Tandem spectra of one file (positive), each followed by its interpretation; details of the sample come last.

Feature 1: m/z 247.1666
102.0926 36
107.0614 96 C6H7N2+
114.0486 34
121.0382 39
124.0864 999 C6H10N3+
125.0910 139
137.1097 39
140.0556 50
148.0894 152
153.0427 61
165.1124 68
185.1045 34
187.0921 58
208.1151 34
231.1576 81
Annotation: Ion formula C12H19N6+; adduct and structure open. This scan alone may not settle the call. Elutes at 561 s.

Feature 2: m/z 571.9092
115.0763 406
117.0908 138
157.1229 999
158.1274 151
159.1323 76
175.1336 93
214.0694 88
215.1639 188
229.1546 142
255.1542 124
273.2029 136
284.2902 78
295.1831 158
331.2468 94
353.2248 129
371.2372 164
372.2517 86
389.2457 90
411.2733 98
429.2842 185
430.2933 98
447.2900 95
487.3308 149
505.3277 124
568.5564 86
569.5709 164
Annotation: By mass alone: 157.1229 C9H17O2+, 115.0763 C6H11O2+. Elutes at 625 s.

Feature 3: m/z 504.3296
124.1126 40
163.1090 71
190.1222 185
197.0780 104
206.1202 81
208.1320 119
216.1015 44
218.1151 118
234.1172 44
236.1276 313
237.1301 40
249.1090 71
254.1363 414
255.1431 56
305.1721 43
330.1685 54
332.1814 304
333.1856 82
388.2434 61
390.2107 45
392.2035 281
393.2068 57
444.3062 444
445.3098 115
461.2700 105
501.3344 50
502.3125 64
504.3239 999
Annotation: By mass alone: 124.1126 C8H14N+. Elutes at 574 s.

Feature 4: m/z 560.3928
107.0499 72 C7H7O+
118.0888 54
163.1120 76 C11H15O+
177.0965 39
190.1266 100
197.0774 39
208.1330 130 C12H18NO2+
209.1189 34
218.1173 42 C13H16NO2+
234.1198 31
236.1270 285 C11H19NNaO3+
237.1321 50
238.1351 66 C17H18O+•
252.1284 77
254.1398 266 C13H20NO4+
255.1455 47
256.1456 33
276.1194 58
281.2858 33 C19H37O+
305.1744 152
388.2487 290
389.2491 75
448.2682 181 C23H39NNaO6+
449.2668 66
500.3697 313 C29H51NNaO4+ loss of C2H4O2
501.3698 104
558.3740 72
560.3943 999 C31H55NNaO6+ precursor
Annotation: C31H55NNaO6+; most likely C31H55NO6 as [M+Na]+. No structure assigned. Elutes at 621 s.

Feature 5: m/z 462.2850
105.0710 118 C8H9+
127.0399 227 C6H7O3+
132.9765 122 C3HO6+
134.0958 105 C9H12N+
162.1273 139 C11H16N+
170.0598 124 C11H8NO+
176.1117 104
181.1224 760 C11H17O2+
190.1269 111
191.1095 109
195.0709 102
200.1415 118
208.1319 793
209.1339 162
225.0411 117
226.1433 381 C12H20NO3+
227.0222 128
230.1173 138 C14H16NO2+
237.1346 122 C10H21O6+
286.0471 105
290.1442 209
324.2245 125
343.2226 105
350.1561 289
402.2639 273 C24H36NO4+ loss of C2H4O2
459.3280 235
460.3296 108
462.2878 999 C26H40NO6+ precursor
Annotation: Tentative composition C26H40NO6+. Elutes at 537 s.

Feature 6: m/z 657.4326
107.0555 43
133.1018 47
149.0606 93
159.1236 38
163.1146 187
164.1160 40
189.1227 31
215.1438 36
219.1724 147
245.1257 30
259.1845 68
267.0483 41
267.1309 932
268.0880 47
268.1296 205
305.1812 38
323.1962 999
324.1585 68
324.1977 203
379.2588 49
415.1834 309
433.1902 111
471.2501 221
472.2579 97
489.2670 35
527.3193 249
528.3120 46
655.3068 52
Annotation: Tentative composition C39H61O8+. This scan alone may not settle the call. Much of the strong signal is not assigned to this ion. Elutes at 565 s.

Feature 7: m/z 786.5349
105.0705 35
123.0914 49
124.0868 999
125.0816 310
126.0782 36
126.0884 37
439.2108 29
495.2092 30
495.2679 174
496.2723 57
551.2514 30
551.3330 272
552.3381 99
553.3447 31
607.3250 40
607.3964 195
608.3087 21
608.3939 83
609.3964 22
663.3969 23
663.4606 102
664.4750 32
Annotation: By mass alone: 125.0816 C5H9N4+, 124.0868 C6H10N3+. Elutes at 598 s.

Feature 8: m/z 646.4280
205.0807 56
216.1361 253 C12H19NNaO+
217.1250 58
234.1489 269 C14H20NO2+
235.1514 63
244.1305 147 C13H19NNaO2+
253.1418 69 C12H22NaO4+
262.1440 140 C15H20NO3+
278.1415 56
280.1530 311 C13H23NNaO4+
281.1520 119 C17H22NaO2+
298.1625 110 C13H25NNaO5+
347.1367 75
348.1467 74 C18H22NO6+
403.2021 888
404.2113 270
405.2099 82
415.2642 69
459.2660 446
460.2656 371 C24H39NNaO6+
474.2791 143
515.3271 303
516.3315 97
534.3061 128 C27H45NNaO8+
586.4100 383 C33H57NNaO6+ loss of C2H4O2
587.4145 203 C33H58NNaO6+•
642.9496 63
646.4291 999 C35H61NNaO8+ precursor
Annotation: C35H61NNaO8+; most likely C35H61NO8 as [M+Na]+. No structure assigned. This scan alone may not settle the call. Elutes at 616 s.

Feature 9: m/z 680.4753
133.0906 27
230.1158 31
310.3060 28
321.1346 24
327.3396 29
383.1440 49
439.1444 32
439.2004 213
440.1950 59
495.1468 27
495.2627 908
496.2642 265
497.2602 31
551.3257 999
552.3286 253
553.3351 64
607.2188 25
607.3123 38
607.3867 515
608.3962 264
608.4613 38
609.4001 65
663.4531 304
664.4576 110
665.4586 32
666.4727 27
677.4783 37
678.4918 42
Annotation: Neutral losses: NH3 to 663.4531. Ranked ion formulas (unconfirmed): C35H70NO9S+, score 0.56. Under C35H70NO9S+: peaks explained: 663.4531 C35H67O9S+, 607.3867 C31H59O9S+, 551.3257 C27H51O9S+, 495.2627 C23H43O9S+, 440.1950 C18H34NO9S+, 439.2004 C19H35O9S+. Elutes at 589 s.

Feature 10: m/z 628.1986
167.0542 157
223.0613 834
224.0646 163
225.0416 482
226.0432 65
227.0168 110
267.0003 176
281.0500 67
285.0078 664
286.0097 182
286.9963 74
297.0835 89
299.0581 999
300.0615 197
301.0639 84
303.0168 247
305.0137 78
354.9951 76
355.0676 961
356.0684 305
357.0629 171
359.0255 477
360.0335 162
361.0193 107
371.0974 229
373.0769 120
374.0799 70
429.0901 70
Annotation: Likely siloxane background ion. Elutes at 607 s.

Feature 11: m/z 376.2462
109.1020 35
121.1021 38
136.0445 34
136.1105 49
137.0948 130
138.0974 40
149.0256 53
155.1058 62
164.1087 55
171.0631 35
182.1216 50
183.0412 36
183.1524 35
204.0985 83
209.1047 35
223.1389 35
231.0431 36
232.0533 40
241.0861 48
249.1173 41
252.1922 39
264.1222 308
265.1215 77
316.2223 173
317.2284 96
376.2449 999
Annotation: Tentative composition C20H35NNaO4+. This scan alone may not settle the call. Elutes at 540 s.

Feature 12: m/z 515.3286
124.0865 37
136.0856 24
139.0115 27
139.0632 27
148.1178 29
182.1778 26
193.1684 25
197.0358 84 C9H10O3P+
214.1234 28
215.0476 38
216.1336 25
246.1307 23
253.0960 42
272.1108 33
273.0658 35
291.0793 467 C15H16O4P+
329.1437 25
336.3369 26
347.1395 999 C19H24O4P+
348.1433 114
349.1490 49
385.1983 34
403.2035 946 C23H32O4P+
404.2087 206
405.2081 39
441.2587 28
459.2644 205 C27H40O4P+ loss of C4H8
460.2668 73
Annotation: C31H48O4P+; most likely C31H47O4P as [M+H]+. No structure assigned. Elutes at 617 s.
Candidates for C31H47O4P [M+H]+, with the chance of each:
  6% CC(=O)CP(=O)(Oc1ccc(C(C)(C)C)cc1C(C)(C)C)Oc1ccc(C(C)(C)C)cc1C(C)(C)C (in silico)
  6% CC(C)(C)c1cc2c(c(C(C)(C)C)c1)OP(=O)(O)Oc1c(cc(C(C)(C)C)cc1C(C)(C)C)CCC2
  88% other

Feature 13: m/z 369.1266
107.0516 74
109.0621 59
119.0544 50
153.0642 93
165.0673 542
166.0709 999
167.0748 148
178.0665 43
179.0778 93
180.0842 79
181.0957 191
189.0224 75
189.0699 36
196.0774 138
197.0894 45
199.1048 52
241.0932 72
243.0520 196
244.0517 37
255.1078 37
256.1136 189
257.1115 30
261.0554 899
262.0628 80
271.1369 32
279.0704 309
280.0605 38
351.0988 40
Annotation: Tentative composition C21H22O4P+. This scan alone may not settle the call. Elutes at 543 s.

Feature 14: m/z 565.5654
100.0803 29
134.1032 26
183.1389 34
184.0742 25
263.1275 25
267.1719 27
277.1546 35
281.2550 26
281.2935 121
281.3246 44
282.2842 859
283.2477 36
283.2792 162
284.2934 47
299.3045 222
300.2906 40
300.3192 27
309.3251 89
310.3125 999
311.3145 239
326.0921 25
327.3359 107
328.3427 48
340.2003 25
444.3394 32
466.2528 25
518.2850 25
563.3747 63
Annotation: Tentative composition C36H73N2O2+. This spectrum alone may not be enough to confirm it. Elutes at 585 s.

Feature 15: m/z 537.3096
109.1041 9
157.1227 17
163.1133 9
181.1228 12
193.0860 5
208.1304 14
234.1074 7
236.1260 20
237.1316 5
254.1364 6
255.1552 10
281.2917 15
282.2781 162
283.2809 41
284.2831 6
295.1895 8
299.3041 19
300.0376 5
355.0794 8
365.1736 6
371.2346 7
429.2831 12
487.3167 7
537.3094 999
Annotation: Tentative composition C31H47NaO4P+. This ion alone may not settle the call. Elutes at 617 s.

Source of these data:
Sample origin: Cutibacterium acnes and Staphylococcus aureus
Instrument: maXis
Treatment: coculture
Material: culture XAD16 extract
Setting: anaerobic
Method: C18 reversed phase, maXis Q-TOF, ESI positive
Medium: BHI with XAD16
Extract: methanol-water (4:1)
Strain: KPA171202 and JE2
Project: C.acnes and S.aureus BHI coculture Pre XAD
